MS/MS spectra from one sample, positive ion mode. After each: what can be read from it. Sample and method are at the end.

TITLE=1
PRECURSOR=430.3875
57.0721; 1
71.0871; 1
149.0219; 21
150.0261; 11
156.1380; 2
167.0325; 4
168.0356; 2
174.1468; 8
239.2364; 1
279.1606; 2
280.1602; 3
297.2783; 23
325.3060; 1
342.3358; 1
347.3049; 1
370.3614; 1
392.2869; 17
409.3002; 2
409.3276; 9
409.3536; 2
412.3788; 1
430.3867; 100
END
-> C25H52NO4+; most likely C25H51NO4 as [M+H]+. No structure assigned. It comes off at 244 s.

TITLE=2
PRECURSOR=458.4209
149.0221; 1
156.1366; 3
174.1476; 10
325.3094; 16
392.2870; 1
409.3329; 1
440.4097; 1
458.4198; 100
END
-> Best ion formula, uncertain: C27H56NO4+. This scan alone may not settle the call. It comes off at 301 s.

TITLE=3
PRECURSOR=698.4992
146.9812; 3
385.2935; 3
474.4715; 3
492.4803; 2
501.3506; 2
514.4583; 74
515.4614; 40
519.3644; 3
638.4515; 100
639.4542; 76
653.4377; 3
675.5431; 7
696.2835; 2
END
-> Ranked ion formulas (unconfirmed): C42H68NO7+ (score 0.31, explains 80%). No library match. It comes off at 309 s.

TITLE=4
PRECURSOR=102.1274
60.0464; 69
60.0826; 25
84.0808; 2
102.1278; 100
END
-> Best ion formula, uncertain: C6H16N+. It comes off at 315 s.

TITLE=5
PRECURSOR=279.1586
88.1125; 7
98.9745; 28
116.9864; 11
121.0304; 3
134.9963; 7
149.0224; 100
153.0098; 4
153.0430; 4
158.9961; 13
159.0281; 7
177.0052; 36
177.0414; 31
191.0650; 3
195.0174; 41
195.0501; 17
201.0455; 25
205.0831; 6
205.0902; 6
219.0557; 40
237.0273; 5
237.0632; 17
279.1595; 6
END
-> C16H23O4+; most likely C16H22O4 as [M+H]+. No structure assigned. Some main peaks are unassigned, so the spectrum may be mixed. It comes off at 315 s.

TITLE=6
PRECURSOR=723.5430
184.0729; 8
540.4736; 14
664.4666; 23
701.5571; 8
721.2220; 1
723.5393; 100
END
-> Precursor loses C3H9N to 664.4666. C39H77N2NaO6P+; most likely C39H77N2O6P as [M+Na]+. No structure assigned. Class: Sphingolipids. It comes off at 316 s.

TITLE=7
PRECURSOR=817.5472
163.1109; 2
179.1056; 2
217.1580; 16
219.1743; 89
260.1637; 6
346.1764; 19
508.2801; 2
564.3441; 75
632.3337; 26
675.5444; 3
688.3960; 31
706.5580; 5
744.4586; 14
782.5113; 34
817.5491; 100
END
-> Precursor loses H2O + NH3 to 782.5113. C48H73N4O7+; most likely C48H69N3O7 as [M+NH4]+. No structure assigned. It comes off at 319 s.
Possible structures for C48H69N3O7 [M+NH4]+ (probability): CC(C)(C)c1cc(Cn2c(=O)n(Cc3cc(C(C)(C)C)c(O)c(C(C)(C)C)c3)c(=O)n(C(O)c3cc(C(C)(C)C)c(O)c(C(C)(C)C)c3)c2=O)cc(C(C)(C)C)c1O (in silico): 12%; CC(C)(C)c1cc(Cn2c(=O)n(Cc3cc(C(C)(C)C)c(O)c(C(C)(C)C)c3)c(=O)n(Cc3cc(C(C)(C)C)c(O)c(C(C)(C)CO)c3)c2=O)cc(C(C)(C)C)c1O (in silico): 4%; not listed: 84%

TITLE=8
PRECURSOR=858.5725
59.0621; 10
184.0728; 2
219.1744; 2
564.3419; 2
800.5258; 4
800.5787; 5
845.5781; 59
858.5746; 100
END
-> Best ion formula, uncertain: C50H76N5O7+. Another ion of the same compound would help confirm this. It comes off at 319 s.

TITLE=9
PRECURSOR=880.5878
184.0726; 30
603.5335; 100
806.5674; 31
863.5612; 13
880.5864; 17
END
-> Precursor loses NH3 to 863.5612. Best ion formula, uncertain: C45H87NO13P+. This scan alone may not settle the call. It comes off at 355 s.

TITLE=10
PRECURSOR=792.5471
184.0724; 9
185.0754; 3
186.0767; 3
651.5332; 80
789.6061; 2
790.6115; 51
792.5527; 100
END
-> Best ion formula, uncertain: C45H79NO8P+. It comes off at 421 s.

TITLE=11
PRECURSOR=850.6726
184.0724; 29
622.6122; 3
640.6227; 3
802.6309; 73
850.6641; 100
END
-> Best ion formula, uncertain: C50H93NO7P+. This scan alone may not settle the call. It comes off at 465 s.

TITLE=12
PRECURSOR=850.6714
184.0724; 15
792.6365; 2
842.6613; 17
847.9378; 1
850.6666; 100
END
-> Best ion formula, uncertain: C50H93NO7P+. It comes off at 480 s.

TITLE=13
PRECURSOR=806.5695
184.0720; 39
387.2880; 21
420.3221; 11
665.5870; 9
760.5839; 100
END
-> Best ion formula, uncertain: C46H81NO8P+. It comes off at 487 s.

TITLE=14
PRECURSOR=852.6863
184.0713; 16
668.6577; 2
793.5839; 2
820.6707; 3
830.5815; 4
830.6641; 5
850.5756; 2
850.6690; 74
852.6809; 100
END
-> Best ion formula, uncertain: C50H95NO7P+. This scan alone may not settle the call. It comes off at 495 s.

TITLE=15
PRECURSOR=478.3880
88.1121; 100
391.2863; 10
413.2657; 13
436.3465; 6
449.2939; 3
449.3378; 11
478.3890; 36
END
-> Best ion formula, uncertain: C29H52NO4+. It comes off at 497 s.

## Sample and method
Sample origin: Mus musculus
Run details: treatment: maternal control diet plus BPA; material: plasma; time: 10 months
Dataset: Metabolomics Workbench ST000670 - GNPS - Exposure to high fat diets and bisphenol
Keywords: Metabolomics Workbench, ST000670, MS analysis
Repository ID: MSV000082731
